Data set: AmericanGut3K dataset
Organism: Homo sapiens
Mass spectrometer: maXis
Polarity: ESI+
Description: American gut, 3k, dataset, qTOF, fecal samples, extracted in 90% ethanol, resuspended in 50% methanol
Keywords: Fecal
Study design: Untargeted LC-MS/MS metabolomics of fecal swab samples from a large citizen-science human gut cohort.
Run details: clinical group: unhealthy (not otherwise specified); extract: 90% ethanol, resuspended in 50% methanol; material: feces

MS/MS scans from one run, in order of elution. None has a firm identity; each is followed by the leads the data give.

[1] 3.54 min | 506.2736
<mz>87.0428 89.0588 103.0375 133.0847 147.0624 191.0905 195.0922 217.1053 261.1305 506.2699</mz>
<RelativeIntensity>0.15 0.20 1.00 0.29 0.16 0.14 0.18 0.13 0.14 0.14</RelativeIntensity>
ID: Small ions: 89.0588 C4H9O2+, 87.0428 C4H7O2+. Possible markers: 89.0588 (polyethylene glycol unit). No confident formula. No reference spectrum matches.

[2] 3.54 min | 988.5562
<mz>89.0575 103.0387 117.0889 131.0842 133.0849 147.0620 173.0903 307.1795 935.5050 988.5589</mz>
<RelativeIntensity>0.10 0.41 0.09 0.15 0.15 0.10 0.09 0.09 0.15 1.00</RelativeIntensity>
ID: Small ions: 103.0387 C4H7O3+. No confident formula. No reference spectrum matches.

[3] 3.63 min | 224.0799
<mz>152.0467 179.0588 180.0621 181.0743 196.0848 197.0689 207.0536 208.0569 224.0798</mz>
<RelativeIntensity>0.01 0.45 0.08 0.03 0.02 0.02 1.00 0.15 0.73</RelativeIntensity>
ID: Precursor loses NH3 to 207.0536, CH3NO to 179.0588. Candidate ion formulas, none certain: C7H15ClN3O3+ (77% of fragment height). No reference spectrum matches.

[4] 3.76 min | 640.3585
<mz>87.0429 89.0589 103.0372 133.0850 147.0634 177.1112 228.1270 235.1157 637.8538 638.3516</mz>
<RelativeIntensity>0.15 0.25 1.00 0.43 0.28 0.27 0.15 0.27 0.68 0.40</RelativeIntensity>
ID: Small ions: 89.0589 C4H9O2+, 87.0429 C4H7O2+. Possible markers: 89.0589 (polyethylene glycol unit). No confident formula. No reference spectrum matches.

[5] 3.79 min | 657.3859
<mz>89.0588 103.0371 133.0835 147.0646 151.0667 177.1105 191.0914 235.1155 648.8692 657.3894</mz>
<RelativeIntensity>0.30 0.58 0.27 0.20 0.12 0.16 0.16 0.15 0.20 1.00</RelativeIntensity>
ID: Small ions: 89.0588 C4H9O2+. Possible markers: 89.0588 (polyethylene glycol unit). No confident formula. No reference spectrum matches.

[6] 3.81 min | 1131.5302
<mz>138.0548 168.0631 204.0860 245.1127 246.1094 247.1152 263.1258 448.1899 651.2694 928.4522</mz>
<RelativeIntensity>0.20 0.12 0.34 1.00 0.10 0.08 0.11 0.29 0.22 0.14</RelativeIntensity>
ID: Precursor loses C8H13NO5 to 928.4522. No confident formula. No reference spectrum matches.

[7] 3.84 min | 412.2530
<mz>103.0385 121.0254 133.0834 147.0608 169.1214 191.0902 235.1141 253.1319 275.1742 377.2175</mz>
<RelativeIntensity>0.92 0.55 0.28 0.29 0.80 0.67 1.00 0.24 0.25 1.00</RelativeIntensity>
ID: Small ions: 103.0385 C4H7O3+. No confident formula. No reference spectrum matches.

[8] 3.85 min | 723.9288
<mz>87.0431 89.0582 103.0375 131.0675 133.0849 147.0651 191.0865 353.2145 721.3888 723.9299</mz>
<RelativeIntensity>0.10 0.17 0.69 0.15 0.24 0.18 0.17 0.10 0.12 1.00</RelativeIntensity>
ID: Small ions: 87.0431 C4H7O2+. No confident formula. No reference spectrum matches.
